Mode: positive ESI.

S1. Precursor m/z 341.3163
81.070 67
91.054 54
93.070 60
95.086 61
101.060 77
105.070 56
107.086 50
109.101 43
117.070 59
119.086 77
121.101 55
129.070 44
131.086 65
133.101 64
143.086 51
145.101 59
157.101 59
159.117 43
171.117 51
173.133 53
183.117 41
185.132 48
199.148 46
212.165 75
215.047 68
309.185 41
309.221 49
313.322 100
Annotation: Ion C20H41N2O2+, likely [M+H]+ of C20H40N2O2; structure open. A better scan would help confirm this. (p = 0.86). Retention 10.5 min.
Peak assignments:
m/z 81.070 C6H9+
m/z 91.054 C7H7+
m/z 93.070 C7H9+
m/z 95.086 C7H11+
m/z 101.060 C5H9O2+
m/z 105.070 C8H9+
m/z 107.086 C8H11+
m/z 109.101 C8H13+
m/z 117.070 C9H9+
m/z 119.086 C9H11+
m/z 121.101 C9H13+
m/z 129.070 C10H9+
m/z 131.086 C10H11+
m/z 133.101 C10H13+
m/z 143.086 C11H11+
m/z 145.101 C11H13+
m/z 157.101 C12H13+
m/z 159.117 C12H15+
m/z 171.117 C13H15+
m/z 173.133 C13H17+
m/z 185.132 C14H17+
m/z 212.165 C12H22NO2+
m/z 313.322 C19H41N2O+ (loss of CO)

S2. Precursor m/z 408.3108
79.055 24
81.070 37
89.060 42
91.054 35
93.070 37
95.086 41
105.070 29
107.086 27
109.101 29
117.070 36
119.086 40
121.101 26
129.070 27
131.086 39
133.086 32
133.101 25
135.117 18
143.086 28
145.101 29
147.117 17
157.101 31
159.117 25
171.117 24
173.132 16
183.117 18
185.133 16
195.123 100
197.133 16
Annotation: Ion C24H42NO4+, likely [M+NH4]+ of C24H38O4; structure open. (p = 1.00). Retention 10.5 min.
Peak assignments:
m/z 79.055 C6H7+
m/z 81.070 C6H9+
m/z 91.054 C7H7+
m/z 93.070 C7H9+
m/z 95.086 C7H11+
m/z 105.070 C8H9+
m/z 107.086 C8H11+
m/z 109.101 C8H13+
m/z 117.070 C9H9+
m/z 119.086 C9H11+
m/z 121.101 C9H13+
m/z 129.070 C10H9+
m/z 131.086 C10H11+
m/z 133.101 C10H13+
m/z 135.117 C10H15+
m/z 143.086 C11H11+
m/z 145.101 C11H13+
m/z 147.117 C11H15+
m/z 157.101 C12H13+
m/z 159.117 C12H15+
m/z 171.117 C13H15+
m/z 173.132 C13H17+
m/z 183.117 C14H15+
m/z 185.133 C14H17+
m/z 197.133 C15H17+
Ranked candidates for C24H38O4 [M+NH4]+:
0.12 12-Ketolithocholic acid, CC(CCC(=O)O)C1CCC2C3CCC4CC(O)CCC4(C)C3CC(=O)C12C
0.06 CC(C)=CCCCCC(O)C=CC1C(O)CC2CC(=CCCCC(=O)O)CC21
0.04 CCCCCC(O)C#CC#CCCCCCCCCCC1CC(CO)OC1=O
0.78 none of these

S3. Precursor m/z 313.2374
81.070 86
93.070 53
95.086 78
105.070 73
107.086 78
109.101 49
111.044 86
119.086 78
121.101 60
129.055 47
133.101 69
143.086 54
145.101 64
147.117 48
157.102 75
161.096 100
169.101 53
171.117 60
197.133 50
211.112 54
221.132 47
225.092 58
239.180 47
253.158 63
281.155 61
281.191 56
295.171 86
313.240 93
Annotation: Ion formula probably C18H33O4+. (p = 0.80). Retention 10.4 min.
Peak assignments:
m/z 81.070 C6H9+
m/z 93.070 C7H9+
m/z 95.086 C7H11+
m/z 105.070 C8H9+
m/z 107.086 C8H11+
m/z 109.101 C8H13+
m/z 111.044 C6H7O2+
m/z 119.086 C9H11+
m/z 121.101 C9H13+
m/z 129.055 C6H9O3+
m/z 133.101 C10H13+
m/z 143.086 C11H11+
m/z 145.101 C11H13+
m/z 147.117 C11H15+
m/z 157.102 C12H13+
m/z 161.096 C11H13O+
m/z 169.101 C13H13+
m/z 171.117 C13H15+
m/z 197.133 C15H17+
m/z 313.240 C18H33O4+ precursor

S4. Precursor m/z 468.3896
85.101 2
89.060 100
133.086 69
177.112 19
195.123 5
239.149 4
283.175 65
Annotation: Ion C24H54NO7+, likely [M+NH4]+ of C24H50O7; structure open. (p = 0.84). Retention 10.5 min.
Peak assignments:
m/z 195.123 C8H19O5+
m/z 239.149 C10H23O6+
m/z 283.175 C12H27O7+
Ranked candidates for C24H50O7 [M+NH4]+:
0.29 Hexaethylene glycol monododecyl ether, CCCCCCCCCCCCOCCOCCOCCOCCOCCOCCO
0.05 CCCCCCCCCCC(C)OCCOCCOCCOCCOCCOCCO (in silico)
0.66 none of these

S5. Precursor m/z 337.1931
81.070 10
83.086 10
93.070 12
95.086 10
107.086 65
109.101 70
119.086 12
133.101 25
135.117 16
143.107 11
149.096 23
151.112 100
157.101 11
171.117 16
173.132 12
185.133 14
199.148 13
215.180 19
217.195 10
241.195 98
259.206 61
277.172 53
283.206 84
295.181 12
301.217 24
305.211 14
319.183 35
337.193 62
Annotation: Losses from the precursor: H2O to 319.183, HCl to 301.217, C2H4O2 to 277.172. Low-mass fragments fit 173.132 C13H17+, 171.117 C13H15+, 157.101 C12H13+, 151.112 C10H15O+, 149.096 C10H13O+, 143.107 C8H15O2+, 135.117 C10H15+, 133.101 C10H13+, 119.086 C9H11+, 109.101 C8H13+, 107.086 C8H11+, 95.086 C7H11+, 93.070 C7H9+, 83.086 C6H11+, 81.070 C6H9+. Tentative formulas, best first: C20H30ClO2+ (94% of fragment height). Retention 10.4 min.

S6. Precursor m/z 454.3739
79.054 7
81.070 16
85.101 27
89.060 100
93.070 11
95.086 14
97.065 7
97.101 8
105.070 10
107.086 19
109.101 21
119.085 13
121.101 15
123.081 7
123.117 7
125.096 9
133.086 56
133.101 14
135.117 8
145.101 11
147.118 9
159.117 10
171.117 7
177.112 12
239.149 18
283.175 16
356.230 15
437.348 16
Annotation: Ion C23H52NO7+, likely [M+NH4]+ of C23H48O7; structure open. A better scan would help confirm this. (p = 0.82). Retention 10.5 min.
Peak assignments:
m/z 79.054 C6H7+
m/z 81.070 C6H9+
m/z 85.101 C6H13+
m/z 89.060 C4H9O2+
m/z 93.070 C7H9+
m/z 95.086 C7H11+
m/z 97.065 C6H9O+
m/z 97.101 C7H13+
m/z 105.070 C8H9+
m/z 107.086 C8H11+
m/z 109.101 C8H13+
m/z 119.085 C9H11+
m/z 121.101 C9H13+
m/z 123.081 C8H11O+
m/z 123.117 C9H15+
m/z 125.096 C8H13O+
m/z 133.086 C6H13O3+
m/z 133.101 C10H13+
m/z 135.117 C10H15+
m/z 145.101 C11H13+
m/z 147.118 C11H15+
m/z 159.117 C12H15+
m/z 171.117 C13H15+
m/z 177.112 C8H17O4+
m/z 239.149 C10H23O6+
m/z 283.175 C12H27O7+
m/z 437.348 C23H49O7+ (loss of NH3)

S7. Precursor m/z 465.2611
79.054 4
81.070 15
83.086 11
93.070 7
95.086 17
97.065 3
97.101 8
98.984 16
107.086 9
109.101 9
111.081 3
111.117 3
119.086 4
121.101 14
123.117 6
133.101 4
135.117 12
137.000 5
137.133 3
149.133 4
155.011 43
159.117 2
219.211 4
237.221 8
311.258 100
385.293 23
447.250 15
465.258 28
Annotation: Ion formula probably C22H42O8P+. (p = 0.81). Retention 10.5 min.
Peak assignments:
m/z 81.070 C6H9+
m/z 83.086 C6H11+
m/z 93.070 C7H9+
m/z 95.086 C7H11+
m/z 97.101 C7H13+
m/z 98.984 H4O4P+
m/z 107.086 C8H11+
m/z 109.101 C8H13+
m/z 121.101 C9H13+
m/z 123.117 C9H15+
m/z 135.117 C10H15+
m/z 137.000 C3H6O4P+
m/z 149.133 C11H17+
m/z 155.011 C3H8O5P+
m/z 237.221 C16H29O+
m/z 311.258 C19H35O3+
m/z 447.250 C22H40O7P+ (loss of H2O)
m/z 465.258 C22H42O8P+ precursor

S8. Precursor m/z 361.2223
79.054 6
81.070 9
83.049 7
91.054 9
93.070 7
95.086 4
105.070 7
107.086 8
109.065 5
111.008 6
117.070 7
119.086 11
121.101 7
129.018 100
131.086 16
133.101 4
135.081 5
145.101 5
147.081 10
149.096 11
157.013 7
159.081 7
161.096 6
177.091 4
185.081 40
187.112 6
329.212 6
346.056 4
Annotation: Tentatively Tributyl citrate, CCCCOC(=O)CC(O)(CC(=O)OCCCC)C(=O)OCCCC or a related isomer (C18H32O7, [M+H]+). (p = 0.68). Retention 10.5 min.
Peak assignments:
m/z 79.054 C6H7+
m/z 81.070 C6H9+
m/z 83.049 C5H7O+
m/z 91.054 C7H7+
m/z 93.070 C7H9+
m/z 95.086 C7H11+
m/z 105.070 C8H9+
m/z 107.086 C8H11+
m/z 109.065 C7H9O+
m/z 111.008 C5H3O3+
m/z 117.070 C9H9+
m/z 119.086 C9H11+
m/z 121.101 C9H13+
m/z 129.018 C5H5O4+
m/z 131.086 C10H11+
m/z 133.101 C10H13+
m/z 135.081 C9H11O+
m/z 145.101 C11H13+
m/z 147.081 C10H11O+
m/z 149.096 C10H13O+
m/z 157.013 C6H5O5+
m/z 159.081 C11H11O+
m/z 161.096 C11H13O+
m/z 185.081 C9H13O4+
m/z 187.112 C13H15O+

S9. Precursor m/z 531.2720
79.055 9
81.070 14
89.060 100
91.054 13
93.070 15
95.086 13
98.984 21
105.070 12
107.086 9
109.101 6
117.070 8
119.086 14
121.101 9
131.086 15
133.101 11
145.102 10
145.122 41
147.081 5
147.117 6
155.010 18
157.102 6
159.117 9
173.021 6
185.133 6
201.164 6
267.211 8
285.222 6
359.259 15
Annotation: A weak lead: LPG 20:5, C26H43O9P, [M+H]+. (p = 0.57). Retention 10.3 min.
Peak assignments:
m/z 79.055 C6H7+
m/z 81.070 C6H9+
m/z 89.060 C4H9O2+
m/z 91.054 C7H7+
m/z 93.070 C7H9+
m/z 95.086 C7H11+
m/z 98.984 H4O4P+
m/z 105.070 C8H9+
m/z 107.086 C8H11+
m/z 109.101 C8H13+
m/z 117.070 C9H9+
m/z 119.086 C9H11+
m/z 121.101 C9H13+
m/z 131.086 C10H11+
m/z 133.101 C10H13+
m/z 145.102 C11H13+
m/z 145.122 C8H17O2+
m/z 147.081 C10H11O+
m/z 147.117 C11H15+
m/z 155.010 C3H8O5P+
m/z 157.102 C12H13+
m/z 159.117 C12H15+
m/z 173.021 C3H10O6P+
m/z 185.133 C14H17+
m/z 201.164 C15H21+
m/z 267.211 C20H27+
m/z 285.222 C20H29O+
m/z 359.259 C23H35O3+

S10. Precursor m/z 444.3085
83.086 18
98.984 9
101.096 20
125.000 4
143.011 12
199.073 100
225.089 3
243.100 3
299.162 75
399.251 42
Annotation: Ion C20H47NO7P+, likely [M+NH4]+ of C20H43O7P; structure open. (p = 0.85). Retention 10.3 min.
Peak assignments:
m/z 83.086 C6H11+
m/z 98.984 H4O4P+
m/z 101.096 C6H13O+
m/z 125.000 C2H6O4P+
m/z 143.011 C2H8O5P+
m/z 199.073 C6H16O5P+
m/z 299.162 C12H28O6P+
m/z 399.251 C18H40O7P+ (loss of C2H7N)
Ranked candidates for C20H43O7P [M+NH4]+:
0.10 CCCCCCOCCOP(=O)(OCCOCCCC)OCCOCCCC (in silico)
0.90 none of these

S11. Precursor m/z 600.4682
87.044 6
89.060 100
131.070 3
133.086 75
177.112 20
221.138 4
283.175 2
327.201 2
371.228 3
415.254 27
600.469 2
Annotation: [M+NH4]+ of C30H62O10; probably Polidocanol, CCCCCCCCCCCCOCCOCCOCCOCCOCCOCCOCCOCCOCCO or a near isomer. (p = 0.86). Retention 10.4 min.
Peak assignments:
m/z 87.044 C4H7O2+
m/z 89.060 C4H9O2+
m/z 133.086 C6H13O3+
m/z 177.112 C8H17O4+
m/z 221.138 C10H21O5+
m/z 415.254 C18H39O10+
m/z 600.469 C30H66NO10+ precursor
Ranked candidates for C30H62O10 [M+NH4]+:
0.86 Polidocanol, CCCCCCCCCCCCOCCOCCOCCOCCOCCOCCOCCOCCOCCO
0.14 none of these

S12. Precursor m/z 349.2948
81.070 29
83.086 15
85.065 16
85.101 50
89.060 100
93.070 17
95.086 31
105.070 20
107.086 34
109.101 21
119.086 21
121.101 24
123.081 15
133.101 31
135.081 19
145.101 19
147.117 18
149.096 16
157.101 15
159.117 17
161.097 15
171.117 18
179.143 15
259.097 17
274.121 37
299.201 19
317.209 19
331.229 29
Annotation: Ion C19H41O5+, likely [M+H]+ of C19H40O5; structure open. A better scan would help confirm this. (p = 0.92). Retention 10.5 min.
Peak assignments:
m/z 81.070 C6H9+
m/z 83.086 C6H11+
m/z 85.065 C5H9O+
m/z 85.101 C6H13+
m/z 93.070 C7H9+
m/z 95.086 C7H11+
m/z 105.070 C8H9+
m/z 107.086 C8H11+
m/z 109.101 C8H13+
m/z 119.086 C9H11+
m/z 121.101 C9H13+
m/z 123.081 C8H11O+
m/z 133.101 C10H13+
m/z 135.081 C9H11O+
m/z 145.101 C11H13+
m/z 147.117 C11H15+
m/z 149.096 C10H13O+
m/z 159.117 C12H15+
m/z 179.143 C12H19O+
Ranked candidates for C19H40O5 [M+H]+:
0.24 2-[2-[2-(2-undecoxyethoxy)ethoxy]ethoxy]ethanol, CCCCCCCCCCCOCCOCCOCCOCCO
0.76 none of these

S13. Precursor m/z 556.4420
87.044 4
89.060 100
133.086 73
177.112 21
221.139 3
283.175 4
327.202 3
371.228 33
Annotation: [M+NH4]+ of C28H58O9; probably Octaethylene glycol monododecyl ether, CCCCCCCCCCCCOCCOCCOCCOCCOCCOCCOCCOCCO or a near isomer. Likely class: Organooxygen compounds. (p = 0.75). Retention 10.5 min.
Peak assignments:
m/z 87.044 C4H7O2+
m/z 89.060 C4H9O2+
m/z 133.086 C6H13O3+
m/z 177.112 C8H17O4+
m/z 371.228 C16H35O9+
Ranked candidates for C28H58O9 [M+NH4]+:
0.75 Octaethylene glycol monododecyl ether, CCCCCCCCCCCCOCCOCCOCCOCCOCCOCCOCCOCCO
0.25 none of these

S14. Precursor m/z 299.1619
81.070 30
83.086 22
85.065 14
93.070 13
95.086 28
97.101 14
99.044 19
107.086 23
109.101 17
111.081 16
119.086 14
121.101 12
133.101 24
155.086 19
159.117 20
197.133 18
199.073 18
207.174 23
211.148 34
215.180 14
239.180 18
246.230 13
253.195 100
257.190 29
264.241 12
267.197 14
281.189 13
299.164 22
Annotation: The ion is C12H28O6P+. A better scan would help confirm this. (p = 0.98). Retention 10.3 min.
Peak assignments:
m/z 81.070 C6H9+
m/z 83.086 C6H11+
m/z 85.065 C5H9O+
m/z 93.070 C7H9+
m/z 95.086 C7H11+
m/z 97.101 C7H13+
m/z 99.044 C5H7O2+
m/z 107.086 C8H11+
m/z 109.101 C8H13+
m/z 111.081 C7H11O+
m/z 119.086 C9H11+
m/z 121.101 C9H13+
m/z 133.101 C10H13+
m/z 155.086 C12H11+
m/z 159.117 C12H15+
m/z 199.073 C6H16O5P+
m/z 299.164 C12H28O6P+ precursor

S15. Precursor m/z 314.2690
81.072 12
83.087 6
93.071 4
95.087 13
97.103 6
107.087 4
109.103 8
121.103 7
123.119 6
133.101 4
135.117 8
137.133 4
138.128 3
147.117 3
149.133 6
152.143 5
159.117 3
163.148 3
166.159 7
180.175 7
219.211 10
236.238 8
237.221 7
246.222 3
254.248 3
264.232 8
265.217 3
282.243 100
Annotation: Ion C18H36NO3+, likely [M+H]+ of C18H35NO3; structure open. (p = 0.90). Retention 10.4 min.
Peak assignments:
m/z 135.117 C10H15+
m/z 149.133 C11H17+
m/z 152.143 C10H18N+
m/z 166.159 C11H20N+
m/z 180.175 C12H22N+
m/z 219.211 C16H27+ (loss of C2H9NO3)
m/z 236.238 C16H30N+ (loss of C2H6O3)
m/z 237.221 C16H29O+ (loss of C2H7NO2)
m/z 264.232 C17H30NO+ (loss of CH6O2)
m/z 282.243 C17H32NO2+ (loss of CH4O)

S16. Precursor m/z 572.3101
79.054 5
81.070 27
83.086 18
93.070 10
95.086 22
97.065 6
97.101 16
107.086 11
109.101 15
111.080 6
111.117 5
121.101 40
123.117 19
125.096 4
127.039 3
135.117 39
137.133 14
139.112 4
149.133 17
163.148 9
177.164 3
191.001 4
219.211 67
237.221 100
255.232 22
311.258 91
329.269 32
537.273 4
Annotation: Likely the lipid SQMG 16:1 (C25H46O11S, [M+NH4]+). (p = 0.79). Retention 10.3 min.
Peak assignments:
m/z 79.054 C6H7+
m/z 81.070 C6H9+
m/z 83.086 C6H11+
m/z 93.070 C7H9+
m/z 95.086 C7H11+
m/z 97.065 C6H9O+
m/z 97.101 C7H13+
m/z 107.086 C8H11+
m/z 109.101 C8H13+
m/z 111.080 C7H11O+
m/z 111.117 C8H15+
m/z 121.101 C9H13+
m/z 123.117 C9H15+
m/z 135.117 C10H15+
m/z 137.133 C10H17+
m/z 139.112 C9H15O+
m/z 149.133 C11H17+
m/z 163.148 C12H19+
m/z 191.001 C6H7O5S+
m/z 219.211 C16H27+
m/z 237.221 C16H29O+
m/z 255.232 C16H31O2+
m/z 311.258 C19H35O3+
m/z 329.269 C19H37O4+
m/z 537.273 C25H45O10S+ (loss of H2O + NH3)

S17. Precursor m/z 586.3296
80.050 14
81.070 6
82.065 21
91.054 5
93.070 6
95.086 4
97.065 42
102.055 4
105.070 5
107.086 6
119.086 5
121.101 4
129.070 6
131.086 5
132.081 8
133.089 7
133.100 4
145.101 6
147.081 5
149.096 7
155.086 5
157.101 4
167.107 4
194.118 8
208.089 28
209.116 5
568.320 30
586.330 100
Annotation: Losses from the precursor: H2O to 568.320. Tentative formulas, best first: C33H49NO6P+ (97% of fragment height). Under C33H49NO6P+: fragments: 568.320 C33H47NO5P+, 194.118 C11H16NO2+, 167.107 C10H15O2+, 157.101 C12H13+, 155.086 C12H11+, 149.096 C10H13O+, 147.081 C10H11O+, 145.101 C11H13+, 132.081 C9H10N+, 131.086 C10H11+, 129.070 C10H9+, 121.101 C9H13+, 119.086 C9H11+, 107.086 C8H11+, 105.070 C8H9+, 102.055 C4H8NO2+, 97.065 C6H9O+, 95.086 C7H11+, 93.070 C7H9+, 91.054 C7H7+, 82.065 C5H8N+, 81.070 C6H9+, 80.050 C5H6N+. Retention 10.3 min.

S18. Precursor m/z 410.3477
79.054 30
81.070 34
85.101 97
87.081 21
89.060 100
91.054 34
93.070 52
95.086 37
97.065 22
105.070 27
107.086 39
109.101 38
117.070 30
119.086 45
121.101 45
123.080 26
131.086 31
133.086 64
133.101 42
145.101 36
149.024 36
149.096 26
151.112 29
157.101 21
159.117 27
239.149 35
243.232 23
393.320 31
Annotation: Ion C21H48NO6+, likely [M+NH4]+ of C21H44O6; structure open. A better scan would help confirm this. (p = 0.93). Retention 10.5 min.
Peak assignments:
m/z 79.054 C6H7+
m/z 81.070 C6H9+
m/z 85.101 C6H13+
m/z 87.081 C5H11O+
m/z 91.054 C7H7+
m/z 93.070 C7H9+
m/z 95.086 C7H11+
m/z 97.065 C6H9O+
m/z 105.070 C8H9+
m/z 107.086 C8H11+
m/z 109.101 C8H13+
m/z 117.070 C9H9+
m/z 119.086 C9H11+
m/z 121.101 C9H13+
m/z 123.080 C8H11O+
m/z 131.086 C10H11+
m/z 133.101 C10H13+
m/z 145.101 C11H13+
m/z 149.096 C10H13O+
m/z 151.112 C10H15O+
m/z 157.101 C12H13+
m/z 159.117 C12H15+
m/z 239.149 C10H23O6+
Ranked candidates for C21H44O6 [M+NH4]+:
0.16 2-[2-[2-[2-(2-undecoxyethoxy)ethoxy]ethoxy]ethoxy]ethanol, CCCCCCCCCCCOCCOCCOCCOCCOCCO
0.84 none of these

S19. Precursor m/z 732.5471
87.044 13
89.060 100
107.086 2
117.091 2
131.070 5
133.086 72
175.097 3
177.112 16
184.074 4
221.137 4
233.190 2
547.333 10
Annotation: Tentatively CCCCCCCCCCCCOCCOCCOCCOCCOCCOCCOCCOCCOCCOCCOCCOCCO or a related isomer (C36H74O13, [M+NH4]+). (p = 0.52). Retention 10.4 min.
Peak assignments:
m/z 87.044 C4H7O2+
m/z 89.060 C4H9O2+
m/z 131.070 C6H11O3+
m/z 133.086 C6H13O3+
m/z 177.112 C8H17O4+
m/z 547.333 C24H51O13+
Ranked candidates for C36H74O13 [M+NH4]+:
0.52 CCCCCCCCCCCCOCCOCCOCCOCCOCCOCCOCCOCCOCCOCCOCCOCCO
0.48 none of these

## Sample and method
Source given for the study: Ocean Environmental Samples
Acquired on: Q Exactive
Sample: method: Q Exactive
Dataset: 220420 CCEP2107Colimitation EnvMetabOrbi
Keywords: Ocean
MassIVE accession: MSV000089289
